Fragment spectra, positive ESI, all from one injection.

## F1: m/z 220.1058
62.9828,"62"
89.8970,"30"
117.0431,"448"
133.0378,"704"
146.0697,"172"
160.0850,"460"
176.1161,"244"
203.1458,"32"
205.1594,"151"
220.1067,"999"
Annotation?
Formula: undetermined. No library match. RT 8.9 min.

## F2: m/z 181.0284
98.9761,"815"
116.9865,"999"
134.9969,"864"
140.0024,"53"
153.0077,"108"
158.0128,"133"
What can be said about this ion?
Probably not a sample metabolite as such: calcium adduct ion, CaC6H9N2O2+. Estimated probability 0.89. RT 8.9 min.

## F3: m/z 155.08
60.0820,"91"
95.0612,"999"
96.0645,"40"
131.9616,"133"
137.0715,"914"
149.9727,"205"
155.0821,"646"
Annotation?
Formula: undetermined. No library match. RT 8.9 min.

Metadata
Organism: Microbacterium_sp
MS platform: Q Exactive
Study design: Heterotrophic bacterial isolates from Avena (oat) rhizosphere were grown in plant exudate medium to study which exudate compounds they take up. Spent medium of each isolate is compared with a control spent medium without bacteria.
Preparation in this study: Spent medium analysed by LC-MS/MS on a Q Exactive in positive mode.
This injection: material: spent medium; method: Q Exactive, positive mode, LC-MS/MS; treatment: bacterial isolate incubation in plant exudates; strain: URHA0036
Dataset: Avena isolates exudates uptake
